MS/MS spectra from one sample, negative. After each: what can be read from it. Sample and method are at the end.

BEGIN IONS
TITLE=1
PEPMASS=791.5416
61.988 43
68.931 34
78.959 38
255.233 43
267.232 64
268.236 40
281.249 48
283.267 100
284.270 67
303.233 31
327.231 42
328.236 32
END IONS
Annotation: The ion is C45H77NO8P-. Class: Glycerophospholipids. What was isolated is the M+1 isotope of that ion. Energy setting: 27.5.

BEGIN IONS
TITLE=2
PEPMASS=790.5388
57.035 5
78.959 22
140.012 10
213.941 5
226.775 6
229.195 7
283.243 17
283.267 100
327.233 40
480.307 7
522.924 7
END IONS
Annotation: The ion is C45H77NO8P-. Energy setting: 27.5.

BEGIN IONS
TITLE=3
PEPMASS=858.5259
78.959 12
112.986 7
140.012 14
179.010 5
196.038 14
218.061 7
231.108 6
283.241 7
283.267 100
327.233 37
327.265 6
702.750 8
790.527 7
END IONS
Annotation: The ion is C46H78NNaO10P-. Another ion of the same compound would help confirm this. Energy setting: 27.5.

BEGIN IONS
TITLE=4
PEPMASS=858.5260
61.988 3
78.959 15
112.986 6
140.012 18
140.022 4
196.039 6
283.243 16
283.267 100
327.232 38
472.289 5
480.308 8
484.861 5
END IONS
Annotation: The ion is C46H78NNaO10P-. Another ion of the same compound would help confirm this. Energy setting: 27.5.

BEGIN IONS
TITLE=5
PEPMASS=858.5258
78.959 14 O3P-
82.083 5
112.986 6 C2H2NaO4-
140.012 17
196.037 11
229.196 6 C17H25-
283.241 24
283.267 100
297.093 5 C21H13O2-
327.233 39 C22H31O2-
480.307 7 C21H48NNaO7P-
759.870 6
829.490 6
END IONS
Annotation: The ion is C46H78NNaO10P-. Class: Glycerophospholipids. Another ion of the same compound would help confirm this. Energy setting: 27.5.

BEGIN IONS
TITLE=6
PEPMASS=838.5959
78.959 6 O3P-
152.996 6 C3H6O5P-
259.243 16 C19H31-
283.264 10 C18H35O2-
303.233 100 C20H31O2-
329.248 12 C22H33O2-
492.344 5 C25H51NO6P-
END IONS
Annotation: Ion formula probably C47H85NO9P-. Energy setting: 27.5.

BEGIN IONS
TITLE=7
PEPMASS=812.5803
78.959 10 O3P-
259.244 11 C19H31-
283.266 5
303.233 100 C20H31O2-
394.380 5
466.329 7 C23H49NO6P-
532.485 4 C31H67NO3P-
770.837 5
776.076 4
END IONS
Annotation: Tentatively the lipid PC O-36:4 (C44H82NO7P, [M+HCOO]-). Energy setting: 27.5.

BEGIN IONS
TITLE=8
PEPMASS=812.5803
78.959 9 O3P-
155.808 5
173.842 5
259.243 18 C19H31-
268.870 5
303.233 100 C20H31O2-
304.058 5
305.188 4 C15H30O4P-
315.281 5
415.920 5
466.329 8 C23H49NO6P-
524.327 5
710.708 5
END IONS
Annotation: Tentatively the lipid PC O-36:4 (C44H82NO7P, [M+HCOO]-). Energy setting: 27.5.

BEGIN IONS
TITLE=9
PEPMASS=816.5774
269.249 48 C17H33O2-
279.233 100 C18H31O2-
283.244 10 C21H31-
309.281 17 C20H37O2-
END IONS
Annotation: Ion formula probably C44H83NO10P-. Energy setting: 27.5.

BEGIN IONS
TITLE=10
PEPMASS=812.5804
74.097 5 C4H12N-
78.959 6 O3P-
89.031 5
112.017 5 CH7NO3P-
205.195 6
259.242 12
302.737 5
303.233 100 C20H31O2-
466.328 13 C27H46O6-•
655.587 5 C40H79O6-
END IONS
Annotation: Tentatively the lipid PC O-36:4 (C44H82NO7P, [M+HCOO]-). Energy setting: 27.5.

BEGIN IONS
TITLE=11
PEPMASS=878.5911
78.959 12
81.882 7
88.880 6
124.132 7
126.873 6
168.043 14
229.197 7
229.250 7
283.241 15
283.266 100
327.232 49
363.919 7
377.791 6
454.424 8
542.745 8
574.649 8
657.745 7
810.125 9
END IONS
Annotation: Ion formula probably C49H85NO10P-. The call may need more than this one scan. Energy setting: 27.5.

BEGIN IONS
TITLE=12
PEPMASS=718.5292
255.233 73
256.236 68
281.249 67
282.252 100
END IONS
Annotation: Ion formula probably C39H75NO8P-. What was isolated is the M+2 isotope of that ion. Energy setting: 27.5.

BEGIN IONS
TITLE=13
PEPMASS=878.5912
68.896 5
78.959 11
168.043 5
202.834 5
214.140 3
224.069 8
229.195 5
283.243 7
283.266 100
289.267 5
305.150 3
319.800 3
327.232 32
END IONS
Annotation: The ion is C49H85NO10P-. Energy setting: 27.5.

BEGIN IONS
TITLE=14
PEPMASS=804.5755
255.233 45 C16H31O2-
281.248 100 C18H33O2-
281.281 3
END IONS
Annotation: Probably PC 34:1, C42H82NO8P, as [M+HCOO]-. Energy setting: 27.5.

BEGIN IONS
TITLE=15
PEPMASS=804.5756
78.959 3
255.233 46 C16H31O2-
281.248 100 C18H33O2-
END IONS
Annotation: Probably PC 34:1, C42H82NO8P, as [M+HCOO]-. Energy setting: 27.5.

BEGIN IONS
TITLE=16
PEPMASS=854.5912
73.071 5
78.959 11 O3P-
168.043 6 C4H11NO4P-
224.069 6 C7H15NO5P-
259.243 15 C19H31-
262.934 4
283.264 84 C18H35O2-
284.269 4
303.233 100 C20H31O2-
326.027 6 C9H13NO10P-
400.399 5
468.125 5
600.294 4
645.542 4
740.506 6
794.560 8
801.770 6
835.181 6
END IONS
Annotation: Probably PC 38:4, C46H84NO8P, as [M+HCOO]-. Energy setting: 27.5.

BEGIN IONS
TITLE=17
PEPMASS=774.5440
78.959 43 O3P-
78.991 10
117.071 10 C9H9-
140.012 17 C2H7NO4P-
196.037 15
229.196 20 C17H25-
283.242 92 C21H31-
327.233 100 C22H31O2-
390.932 11
464.313 42 C23H47NO6P-
532.405 12 C33H57O3P-•
END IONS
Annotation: Tentatively the lipid PE O-40:7 (C45H78NO7P, [M-H]-). Energy setting: 27.5.

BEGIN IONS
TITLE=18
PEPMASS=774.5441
78.959 43 O3P-
196.037 14 C5H11NO5P-
229.195 22
283.243 100 C21H31-
327.233 88 C22H31O2-
406.066 11
414.444 15
464.315 28
605.402 11
755.421 10
772.970 10
END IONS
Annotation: Tentatively the lipid PE O-40:7 (C45H78NO7P, [M-H]-). Energy setting: 27.5.

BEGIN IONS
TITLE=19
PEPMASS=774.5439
68.953 13
78.959 55 O3P-
140.012 19 C2H7NO4P-
141.089 12
196.037 21 C5H11NO5P-
203.888 11
229.197 14 C17H25-
230.105 12
267.949 11
283.243 86 C21H31-
327.233 100 C22H31O2-
464.314 35 C23H47NO6P-
530.686 12
549.966 14
596.492 12
END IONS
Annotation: Tentatively the lipid PE O-40:7 (C45H78NO7P, [M-H]-). Energy setting: 27.5.

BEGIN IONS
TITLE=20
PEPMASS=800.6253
59.014 64 C2H3O2-
71.014 84 C3H3O2-
89.024 100 C3H5O3-
101.024 72 C4H5O3-
119.035 38 C4H7O4-
END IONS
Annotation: Ion formula probably C45H86NO10-. Energy setting: 27.5.

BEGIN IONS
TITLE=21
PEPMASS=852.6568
71.014 65 C3H3O2-
85.030 13 C4H5O2-
88.994 10
89.024 100 C3H5O3-
101.024 84 C4H5O3-
113.024 44 C5H5O3-
119.035 27 C4H7O4-
216.814 12
388.356 12
563.093 11
583.489 10
644.597 13 C42H78NO3-
END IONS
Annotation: Tentatively the lipid HexCer 42:3;O2 (C48H89NO8, [M+HCOO]-). Energy setting: 27.5.

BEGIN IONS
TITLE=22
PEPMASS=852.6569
71.014 91 C3H3O2-
89.024 100 C3H5O3-
101.024 83 C4H5O3-
113.024 24 C5H5O3-
119.035 35 C4H7O4-
143.035 14 C6H7O4-
END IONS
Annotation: Tentatively the lipid HexCer 42:3;O2 (C48H89NO8, [M+HCOO]-). Energy setting: 27.5.

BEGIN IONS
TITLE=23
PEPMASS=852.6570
71.014 78 C3H3O2-
83.014 11 C4H3O2-
85.030 17 C4H5O2-
89.024 100 C3H5O3-
101.024 70 C4H5O3-
113.025 55 C5H5O3-
119.035 31 C4H7O4-
143.035 10 C6H7O4-
145.155 10
342.077 9
363.325 11
447.903 10
644.601 14
690.665 10
END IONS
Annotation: Tentatively the lipid HexCer 42:3;O2 (C48H89NO8, [M+HCOO]-). Energy setting: 27.5.

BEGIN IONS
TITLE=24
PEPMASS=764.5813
255.233 100 C16H31O2-
466.328 3
704.558 3
END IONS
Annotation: Ion C41H83NO9P-, likely [M+HCOO]- of C40H82NO7P; structure open. Energy setting: 27.5.

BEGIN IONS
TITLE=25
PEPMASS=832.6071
78.959 4 O3P-
112.986 16
255.233 14 C16H31O2-
281.248 100 C18H33O2-
283.264 33 C18H35O2-
309.280 8 C20H37O2-
END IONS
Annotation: Ion C45H87NO10P-, likely [M+HCOO]- of C44H86NO8P; structure open. Class: Glycerophospholipids. Energy setting: 27.5.
